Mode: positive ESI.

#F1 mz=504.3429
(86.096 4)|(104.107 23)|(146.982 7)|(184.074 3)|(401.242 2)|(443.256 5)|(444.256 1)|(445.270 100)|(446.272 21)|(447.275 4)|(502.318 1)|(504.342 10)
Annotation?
A weak lead: LPC O-16:0, C24H52NO6P, [M+Na]+. Estimated probability 0.62. Observed at 6.8 min.
Annotated peaks: 104.107 = C5H14NO+; 146.982 = C2H5NaO4P+; 445.270 = C21H43NaO6P+; 504.342 = precursor

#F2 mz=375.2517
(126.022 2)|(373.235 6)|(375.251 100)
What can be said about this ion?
Tentative composition C21H36NaO4+. Another ion of the same compound would help confirm this. Observed at 7.0 min.

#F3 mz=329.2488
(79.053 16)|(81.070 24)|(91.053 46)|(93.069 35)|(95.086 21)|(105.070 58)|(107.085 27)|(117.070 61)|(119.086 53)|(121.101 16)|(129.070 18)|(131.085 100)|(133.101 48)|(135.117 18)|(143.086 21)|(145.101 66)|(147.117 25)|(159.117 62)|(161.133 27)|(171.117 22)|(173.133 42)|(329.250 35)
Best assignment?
Likely the lipid FA 22:5;O (C22H34O3, [M+H-H2O]+). Estimated probability 0.82. Observed at 7.1 min.
Annotated peaks: 79.053 = C6H7+; 81.070 = C6H9+; 91.053 = C7H7+; 93.069 = C7H9+; 95.086 = C7H11+; 105.070 = C8H9+; 107.085 = C8H11+; 117.070 = C9H9+; 119.086 = C9H11+; 121.101 = C9H13+; 129.070 = C10H9+; 131.085 = C10H11+; 133.101 = C10H13+; 135.117 = C10H15+; 143.086 = C11H11+; 145.101 = C11H13+; 147.117 = C11H15+; 159.117 = C12H15+; 161.133 = C12H17+; 171.117 = C13H15+; 173.133 = C13H17+; 329.250 = precursor

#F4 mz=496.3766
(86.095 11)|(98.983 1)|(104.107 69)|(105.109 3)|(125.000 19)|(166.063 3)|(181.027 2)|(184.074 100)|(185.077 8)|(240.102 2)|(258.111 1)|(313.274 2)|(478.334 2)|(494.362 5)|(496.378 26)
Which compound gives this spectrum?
Likely the lipid LPC O-17:0 (C25H54NO6P, [M+H]+). Estimated probability 0.76. Observed at 7.2 min.
Annotated peaks: 86.095 = C5H12N+; 104.107 = C5H14NO+; 125.000 = C2H6O4P+; 184.074 = C5H15NO4P+; 496.378 = precursor

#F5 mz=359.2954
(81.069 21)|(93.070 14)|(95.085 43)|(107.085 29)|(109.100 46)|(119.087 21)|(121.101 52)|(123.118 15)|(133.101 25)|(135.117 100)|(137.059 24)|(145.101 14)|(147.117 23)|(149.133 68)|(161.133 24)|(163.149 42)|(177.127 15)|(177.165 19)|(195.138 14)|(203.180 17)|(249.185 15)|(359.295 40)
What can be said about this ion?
[M+H-H2O]+ of C24H40O3; best candidate, uncertain: Lithocholic acid, CC(CCC(=O)O)C1CCC2C3CCC4CC(O)CCC4(C)C3CCC12C. Estimated probability 0.60. Observed at 7.3 min.
Annotated peaks: 81.069 = C6H9+; 93.070 = C7H9+; 95.085 = C7H11+; 107.085 = C8H11+; 109.100 = C8H13+; 121.101 = C9H13+; 133.101 = C10H13+; 135.117 = C10H15+; 137.059 = C8H9O2+; 145.101 = C11H13+; 147.117 = C11H15+; 149.133 = C11H17+; 161.133 = C12H17+; 163.149 = C12H19+; 177.127 = C12H17O+; 195.138 = C12H19O2+; 249.185 = C16H25O2+; 359.295 = precursor
Possible structures for C24H40O3 [M+H-H2O]+ (probability): 60% Lithocholic acid, CC(CCC(=O)O)C1CCC2C3CCC4CC(O)CCC4(C)C3CCC12C; 4% CC(CCC(=O)O)C1CCC2C3CCC4CCCC(O)C4(C)C3CCC12C; 3% 7alpha-Hydroxy-5beta-cholan-24-oic Acid, CC(CCC(=O)O)C1CCC2C3C(O)CC4CCCCC4(C)C3CCC12C; 33% other

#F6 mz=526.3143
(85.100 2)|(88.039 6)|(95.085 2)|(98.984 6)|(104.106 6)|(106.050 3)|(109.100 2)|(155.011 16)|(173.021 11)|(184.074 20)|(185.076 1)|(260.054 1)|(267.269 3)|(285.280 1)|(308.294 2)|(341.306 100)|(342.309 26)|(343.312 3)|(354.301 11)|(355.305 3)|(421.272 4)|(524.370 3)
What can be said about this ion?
A weak lead: LPS 18:0, C24H48NO9P, [M+H]+. Estimated probability 0.57. Observed at 7.4 min.
Annotated peaks: 88.039 = C3H6NO2+; 98.984 = H4O4P+; 104.106 = C5H14NO+; 155.011 = C3H8O5P+; 173.021 = C3H10O6P+; 184.074 = C5H15NO4P+; 341.306 = C21H41O3+; 354.301 = C21H40NO3+

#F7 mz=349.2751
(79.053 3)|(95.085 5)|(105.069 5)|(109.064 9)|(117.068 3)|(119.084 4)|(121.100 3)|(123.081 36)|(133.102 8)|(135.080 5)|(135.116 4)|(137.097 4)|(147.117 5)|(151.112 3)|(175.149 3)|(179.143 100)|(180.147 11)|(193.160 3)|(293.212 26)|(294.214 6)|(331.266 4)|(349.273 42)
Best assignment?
Ion C22H37O3+, likely [M+H]+ of C22H36O3; structure open. Estimated probability 0.78. Observed at 7.4 min.
Annotated peaks: 95.085 = C7H11+; 119.084 = C9H11+; 123.081 = C8H11O+; 135.080 = C9H11O+; 137.097 = C9H13O+; 147.117 = C11H15+; 179.143 = C12H19O+; 293.212 = C18H29O3+; 349.273 = precursor
Possible structures for C22H36O3 [M+H]+ (probability): 38% 12,15-Epoxy-13,14-dimethyleicosa-10,12,14-trienoic acid, CCCCCc1oc(C=CCCCCCCCCC(=O)O)c(C)c1C; 62% other

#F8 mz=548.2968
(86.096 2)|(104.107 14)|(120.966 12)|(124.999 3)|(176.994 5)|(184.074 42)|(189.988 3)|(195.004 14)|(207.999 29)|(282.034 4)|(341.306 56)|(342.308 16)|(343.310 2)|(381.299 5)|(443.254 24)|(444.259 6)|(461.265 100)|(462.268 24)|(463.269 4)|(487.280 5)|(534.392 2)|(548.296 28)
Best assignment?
A weak lead: LPS 18:0, C24H48NO9P, [M+Na]+. Estimated probability 0.60. Observed at 7.4 min.
Annotated peaks: 104.107 = C5H14NO+; 195.004 = C3H9NaO6P+; 207.999 = C3H8NNaO6P+; 341.306 = C21H41O3+; 381.299 = C23H41O4+; 487.280 = C23H45NaO7P+; 548.296 = precursor

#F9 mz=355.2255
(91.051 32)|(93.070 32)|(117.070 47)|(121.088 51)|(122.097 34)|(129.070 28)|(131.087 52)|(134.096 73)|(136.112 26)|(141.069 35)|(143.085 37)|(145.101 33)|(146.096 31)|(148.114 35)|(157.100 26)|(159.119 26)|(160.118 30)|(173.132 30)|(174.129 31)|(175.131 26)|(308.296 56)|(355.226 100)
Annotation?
Tentative composition C21H32NaO3+. A better scan would help confirm this. Observed at 7.4 min.

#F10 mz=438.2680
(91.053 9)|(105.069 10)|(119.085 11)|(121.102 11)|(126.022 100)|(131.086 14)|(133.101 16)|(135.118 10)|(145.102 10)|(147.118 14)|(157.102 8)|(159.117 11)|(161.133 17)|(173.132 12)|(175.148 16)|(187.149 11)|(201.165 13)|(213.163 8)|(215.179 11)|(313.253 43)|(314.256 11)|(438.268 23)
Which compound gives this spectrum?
A weak lead: FA 22:5 amide of taurine, C24H39NO4S, [M+H]+. Estimated probability 0.53. Observed at 7.6 min.
Annotated peaks: 91.053 = C7H7+; 105.069 = C8H9+; 119.085 = C9H11+; 121.102 = C9H13+; 126.022 = C2H8NO3S+; 133.101 = C10H13+; 135.118 = C10H15+; 145.102 = C11H13+; 157.102 = C12H13+; 159.117 = C12H15+; 161.133 = C12H17+; 173.132 = C13H17+; 175.148 = C13H19+; 213.163 = C16H21+; 215.179 = C16H23+; 313.253 = C22H33O+; 438.268 = precursor

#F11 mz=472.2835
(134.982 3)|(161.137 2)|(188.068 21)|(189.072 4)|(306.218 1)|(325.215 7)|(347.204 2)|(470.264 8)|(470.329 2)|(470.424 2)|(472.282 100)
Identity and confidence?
A weak lead: FA 20:5 amide of phenylalanine, C29H39NO3, [M+Na]+. Another ion of the same compound would help confirm this. Estimated probability 0.64. Observed at 7.8 min.
Annotated peaks: 188.068 = C9H11NNaO2+; 306.218 = C20H29NNa+; 325.215 = C22H29O2+; 472.282 = precursor

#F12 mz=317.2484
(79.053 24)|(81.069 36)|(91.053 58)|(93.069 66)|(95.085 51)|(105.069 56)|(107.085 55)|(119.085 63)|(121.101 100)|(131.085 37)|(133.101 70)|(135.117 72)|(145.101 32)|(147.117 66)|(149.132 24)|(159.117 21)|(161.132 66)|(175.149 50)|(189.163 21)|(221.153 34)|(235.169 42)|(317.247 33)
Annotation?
A weak lead: FA 20:5 methyl ester, C21H32O2, [M+H]+. Estimated probability 0.50. Observed at 8.0 min.
Annotated peaks: 79.053 = C6H7+; 81.069 = C6H9+; 91.053 = C7H7+; 93.069 = C7H9+; 95.085 = C7H11+; 105.069 = C8H9+; 107.085 = C8H11+; 119.085 = C9H11+; 121.101 = C9H13+; 131.085 = C10H11+; 133.101 = C10H13+; 135.117 = C10H15+; 145.101 = C11H13+; 147.117 = C11H15+; 149.132 = C11H17+; 159.117 = C12H15+; 161.132 = C12H17+; 175.149 = C13H19+; 189.163 = C14H21+; 221.153 = C14H21O2+; 235.169 = C15H23O2+; 317.247 = precursor

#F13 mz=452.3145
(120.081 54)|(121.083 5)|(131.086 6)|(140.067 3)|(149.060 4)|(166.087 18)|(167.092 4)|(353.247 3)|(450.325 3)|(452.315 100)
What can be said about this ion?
A weak lead: FA 20:4 amide of phenylalanine, C29H41NO3, [M+H]+. Estimated probability 0.69. Observed at 8.0 min.
Annotated peaks: 120.081 = C8H10N+; 131.086 = C10H11+; 149.060 = C9H9O2+; 166.087 = C9H12NO2+; 353.247 = C24H33O2+; 452.315 = precursor

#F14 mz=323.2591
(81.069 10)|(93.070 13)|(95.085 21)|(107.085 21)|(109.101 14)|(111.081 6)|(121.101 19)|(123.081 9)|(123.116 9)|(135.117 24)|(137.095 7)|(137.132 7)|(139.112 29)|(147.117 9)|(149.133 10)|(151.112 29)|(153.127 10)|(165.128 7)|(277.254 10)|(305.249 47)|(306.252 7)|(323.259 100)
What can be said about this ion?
Ion C20H35O3+, likely [M+H]+ of C20H34O3; structure open. Estimated probability 0.98. Observed at 8.2 min.
Annotated peaks: 81.069 = C6H9+; 93.070 = C7H9+; 95.085 = C7H11+; 107.085 = C8H11+; 109.101 = C8H13+; 111.081 = C7H11O+; 121.101 = C9H13+; 123.081 = C8H11O+; 123.116 = C9H15+; 135.117 = C10H15+; 137.095 = C9H13O+; 137.132 = C10H17+; 139.112 = C9H15O+; 147.117 = C11H15+; 149.133 = C11H17+; 151.112 = C10H15O+; 153.127 = C10H17O+; 165.128 = C11H17O+; 323.259 = precursor
Possible structures for C20H34O3 [M+H]+ (probability): 47% CCCc1oc(CCCCCCCCCCC(=O)O)c(C)c1C; 4% CC1=C(CCC(C)CCCC(C)CC(=O)O)C(C)(C)CCC1=O; 49% other

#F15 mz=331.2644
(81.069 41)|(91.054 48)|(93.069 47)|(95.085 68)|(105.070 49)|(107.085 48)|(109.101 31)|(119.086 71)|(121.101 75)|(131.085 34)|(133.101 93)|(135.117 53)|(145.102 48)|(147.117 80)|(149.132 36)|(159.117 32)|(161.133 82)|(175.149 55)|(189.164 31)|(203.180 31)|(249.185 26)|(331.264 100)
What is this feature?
Ion C22H35O2+, likely [M+H]+ of C22H34O2; structure open. Estimated probability 0.71. Observed at 8.2 min.
Annotated peaks: 81.069 = C6H9+; 91.054 = C7H7+; 93.069 = C7H9+; 95.085 = C7H11+; 105.070 = C8H9+; 107.085 = C8H11+; 109.101 = C8H13+; 119.086 = C9H11+; 121.101 = C9H13+; 131.085 = C10H11+; 133.101 = C10H13+; 135.117 = C10H15+; 147.117 = C11H15+; 149.132 = C11H17+; 159.117 = C12H15+; 161.133 = C12H17+; 189.164 = C14H21+; 203.180 = C15H23+; 249.185 = C16H25O2+; 331.264 = precursor

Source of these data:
Source: Kyphosus hawaiiensis
Acquired on: maXis
Preparation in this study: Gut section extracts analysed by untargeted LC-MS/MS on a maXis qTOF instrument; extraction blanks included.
Treatment: wild diet
Setting: wild-caught
Material: gut (foregut or midgut)
Study: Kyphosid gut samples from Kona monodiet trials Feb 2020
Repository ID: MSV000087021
